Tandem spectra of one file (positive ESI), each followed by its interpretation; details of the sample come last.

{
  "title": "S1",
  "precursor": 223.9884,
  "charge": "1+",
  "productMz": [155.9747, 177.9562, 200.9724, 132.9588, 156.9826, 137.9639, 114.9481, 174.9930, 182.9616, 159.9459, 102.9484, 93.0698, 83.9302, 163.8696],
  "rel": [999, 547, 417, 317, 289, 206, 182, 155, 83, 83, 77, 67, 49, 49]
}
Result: Reads as inorganic or metal-containing ion. Estimated probability 0.80. Elutes at 13.8 min.

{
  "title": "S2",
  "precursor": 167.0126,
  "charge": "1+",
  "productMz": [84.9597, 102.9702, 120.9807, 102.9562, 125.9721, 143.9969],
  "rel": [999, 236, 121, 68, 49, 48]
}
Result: Reads as inorganic or metal-containing ion. Estimated probability 0.80. Elutes at 12.8 min.

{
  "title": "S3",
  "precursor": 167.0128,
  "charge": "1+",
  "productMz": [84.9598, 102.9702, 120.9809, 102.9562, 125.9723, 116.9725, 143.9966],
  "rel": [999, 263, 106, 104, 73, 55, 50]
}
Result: Reads as inorganic or metal-containing ion. Estimated probability 0.80. Elutes at 13.3 min.

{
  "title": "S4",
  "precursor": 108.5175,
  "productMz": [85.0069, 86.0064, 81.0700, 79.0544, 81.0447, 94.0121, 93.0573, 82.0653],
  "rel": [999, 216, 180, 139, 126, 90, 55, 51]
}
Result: No confident match or formula. Elutes at 12.4 min.

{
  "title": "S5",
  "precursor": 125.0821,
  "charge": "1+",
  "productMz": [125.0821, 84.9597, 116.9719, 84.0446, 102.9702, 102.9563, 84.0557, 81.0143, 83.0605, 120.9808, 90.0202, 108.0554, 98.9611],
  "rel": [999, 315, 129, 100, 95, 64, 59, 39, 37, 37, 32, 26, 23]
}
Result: Unassigned. Elutes at 13.8 min.

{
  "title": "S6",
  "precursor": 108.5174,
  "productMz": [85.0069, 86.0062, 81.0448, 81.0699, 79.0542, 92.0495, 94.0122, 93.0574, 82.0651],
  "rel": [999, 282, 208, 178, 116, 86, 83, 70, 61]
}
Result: Unknown. Elutes at 13.0 min.

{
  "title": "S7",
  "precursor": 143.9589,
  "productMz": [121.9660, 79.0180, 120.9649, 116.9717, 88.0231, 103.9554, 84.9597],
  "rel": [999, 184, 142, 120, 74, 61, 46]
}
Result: Reads as inorganic or metal-containing ion. Estimated probability 0.80. Elutes at 12.0 min.

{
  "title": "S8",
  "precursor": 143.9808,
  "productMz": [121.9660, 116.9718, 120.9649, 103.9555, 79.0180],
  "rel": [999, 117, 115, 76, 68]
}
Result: Reads as inorganic or metal-containing ion. Estimated probability 0.80. Elutes at 13.1 min.

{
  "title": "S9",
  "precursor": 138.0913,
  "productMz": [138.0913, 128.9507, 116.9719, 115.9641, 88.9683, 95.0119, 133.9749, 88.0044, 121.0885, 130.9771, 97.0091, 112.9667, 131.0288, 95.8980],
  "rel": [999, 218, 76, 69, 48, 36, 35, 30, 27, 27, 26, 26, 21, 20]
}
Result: Tentative composition C8H12NO+. Elutes at 13.7 min.

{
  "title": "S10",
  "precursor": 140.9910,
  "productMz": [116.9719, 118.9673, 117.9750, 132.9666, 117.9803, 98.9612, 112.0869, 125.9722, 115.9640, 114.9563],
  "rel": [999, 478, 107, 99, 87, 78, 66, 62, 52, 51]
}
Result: Reads as inorganic or metal-containing ion. Estimated probability 0.80. Elutes at 13.5 min.

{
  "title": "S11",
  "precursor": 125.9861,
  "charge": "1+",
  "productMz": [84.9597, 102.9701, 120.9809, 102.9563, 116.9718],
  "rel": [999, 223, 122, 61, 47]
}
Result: Probably not a sample metabolite as such: calcium adduct ion, CaC3H4NO2+. Estimated probability 0.65. Elutes at 12.8 min.

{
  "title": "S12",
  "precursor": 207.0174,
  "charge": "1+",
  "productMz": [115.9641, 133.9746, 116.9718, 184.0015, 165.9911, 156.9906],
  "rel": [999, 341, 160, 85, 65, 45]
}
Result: Reads as inorganic or metal-containing ion. Estimated probability 0.80. Elutes at 12.4 min.

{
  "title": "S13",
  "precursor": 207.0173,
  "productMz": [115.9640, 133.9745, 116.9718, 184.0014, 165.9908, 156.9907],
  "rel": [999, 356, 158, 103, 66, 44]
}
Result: Reads as inorganic or metal-containing ion. Estimated probability 0.80. Elutes at 13.5 min.

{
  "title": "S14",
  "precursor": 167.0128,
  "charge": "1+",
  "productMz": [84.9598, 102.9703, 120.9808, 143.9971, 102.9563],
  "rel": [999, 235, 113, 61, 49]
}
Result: Reads as inorganic or metal-containing ion. Estimated probability 0.80. Elutes at 12.3 min.

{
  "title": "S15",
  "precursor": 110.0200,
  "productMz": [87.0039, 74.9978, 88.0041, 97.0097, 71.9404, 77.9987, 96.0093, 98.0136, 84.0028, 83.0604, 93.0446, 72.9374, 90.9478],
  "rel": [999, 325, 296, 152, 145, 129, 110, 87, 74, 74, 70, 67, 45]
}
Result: Unassigned. Elutes at 13.2 min.

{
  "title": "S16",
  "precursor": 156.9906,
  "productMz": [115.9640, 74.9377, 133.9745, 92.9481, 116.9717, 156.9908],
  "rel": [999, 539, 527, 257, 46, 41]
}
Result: Reads as inorganic or metal-containing ion. Estimated probability 0.80. Elutes at 13.8 min.

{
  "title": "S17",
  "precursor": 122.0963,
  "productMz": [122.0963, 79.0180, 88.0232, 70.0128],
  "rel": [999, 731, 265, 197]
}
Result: Tentative composition C8H12N+. This spectrum alone may not be enough to confirm it. Some main peaks are unassigned, so the spectrum may be mixed. Elutes at 13.2 min.

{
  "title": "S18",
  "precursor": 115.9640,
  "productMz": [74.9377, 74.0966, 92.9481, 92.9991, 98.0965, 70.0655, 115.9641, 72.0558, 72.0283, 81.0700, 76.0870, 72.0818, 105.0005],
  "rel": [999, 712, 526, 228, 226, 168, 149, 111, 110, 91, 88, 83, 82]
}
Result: No annotation. Elutes at 13.9 min.

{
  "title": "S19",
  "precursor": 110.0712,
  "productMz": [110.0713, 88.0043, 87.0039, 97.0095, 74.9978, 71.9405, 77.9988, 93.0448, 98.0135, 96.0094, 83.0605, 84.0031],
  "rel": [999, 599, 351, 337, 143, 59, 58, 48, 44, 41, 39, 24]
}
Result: Tentative composition C5H8N3+. This spectrum alone may not be enough to confirm it. Some main peaks are unassigned, so the spectrum may be mixed. Elutes at 13.8 min.

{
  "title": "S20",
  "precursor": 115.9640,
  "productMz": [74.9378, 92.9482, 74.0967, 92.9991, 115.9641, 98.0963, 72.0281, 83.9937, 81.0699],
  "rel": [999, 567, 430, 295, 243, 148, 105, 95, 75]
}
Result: No confident match or formula. Elutes at 13.4 min.

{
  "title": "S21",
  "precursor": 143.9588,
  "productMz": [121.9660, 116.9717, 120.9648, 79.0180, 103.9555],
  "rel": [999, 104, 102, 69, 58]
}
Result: Reads as inorganic or metal-containing ion. Estimated probability 0.80. Elutes at 13.1 min.

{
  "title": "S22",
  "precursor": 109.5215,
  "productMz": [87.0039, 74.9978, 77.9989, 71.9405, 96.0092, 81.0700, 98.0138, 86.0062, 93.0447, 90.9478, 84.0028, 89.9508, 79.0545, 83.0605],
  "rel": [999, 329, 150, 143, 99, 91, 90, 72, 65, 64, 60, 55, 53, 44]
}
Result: No confident match or formula. Elutes at 13.0 min.

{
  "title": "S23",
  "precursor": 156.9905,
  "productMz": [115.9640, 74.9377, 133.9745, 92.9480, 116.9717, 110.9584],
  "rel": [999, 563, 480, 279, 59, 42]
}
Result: Reads as inorganic or metal-containing ion. Estimated probability 0.80. Elutes at 12.8 min.

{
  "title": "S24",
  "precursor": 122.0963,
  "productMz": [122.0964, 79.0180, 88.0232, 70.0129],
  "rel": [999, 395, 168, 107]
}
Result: Tentative composition C8H12N+. This spectrum alone may not be enough to confirm it. Elutes at 13.7 min.

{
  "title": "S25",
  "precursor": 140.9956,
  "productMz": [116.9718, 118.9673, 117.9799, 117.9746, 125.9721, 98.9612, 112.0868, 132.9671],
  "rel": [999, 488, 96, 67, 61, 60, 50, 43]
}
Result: Reads as inorganic or metal-containing ion. Estimated probability 0.80. Elutes at 13.3 min.

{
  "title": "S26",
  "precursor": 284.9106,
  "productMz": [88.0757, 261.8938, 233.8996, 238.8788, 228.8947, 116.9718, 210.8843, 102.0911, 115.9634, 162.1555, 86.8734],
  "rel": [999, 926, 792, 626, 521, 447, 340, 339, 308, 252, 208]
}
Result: Unassigned. Elutes at 12.2 min.

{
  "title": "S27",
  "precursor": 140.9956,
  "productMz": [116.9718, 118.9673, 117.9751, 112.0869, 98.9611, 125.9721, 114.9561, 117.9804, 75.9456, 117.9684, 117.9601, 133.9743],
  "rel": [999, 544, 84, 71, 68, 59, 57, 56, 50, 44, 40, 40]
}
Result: Reads as inorganic or metal-containing ion. Estimated probability 0.80. Elutes at 12.0 min.

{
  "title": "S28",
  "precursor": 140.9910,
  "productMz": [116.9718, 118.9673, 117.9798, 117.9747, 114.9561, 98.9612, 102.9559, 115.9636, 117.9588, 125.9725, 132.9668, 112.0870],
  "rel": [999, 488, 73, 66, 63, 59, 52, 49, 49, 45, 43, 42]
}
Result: Reads as inorganic or metal-containing ion. Estimated probability 0.80. Elutes at 13.0 min.

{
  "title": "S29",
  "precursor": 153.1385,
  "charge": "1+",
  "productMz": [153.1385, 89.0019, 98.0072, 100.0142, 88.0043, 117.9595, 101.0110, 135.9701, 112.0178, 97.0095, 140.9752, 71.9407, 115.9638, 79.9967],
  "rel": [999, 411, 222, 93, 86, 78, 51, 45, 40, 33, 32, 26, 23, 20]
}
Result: Tentative composition C9H17N2+. This spectrum alone may not be enough to confirm it. Elutes at 13.0 min.

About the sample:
Instrument: Q Exactive
Preparation in this study: Fungal mycelium culture extract, LC-MS/MS on Q Exactive with Scherzo column and inclusion list for leucinostatins and streptomycins; inter-sample blank injections.
Run type: standard
Material: leucinostatin A and B authentic standard
Method: Q Exactive, Scherzo column
Title: Fungal symbiont annotation validation
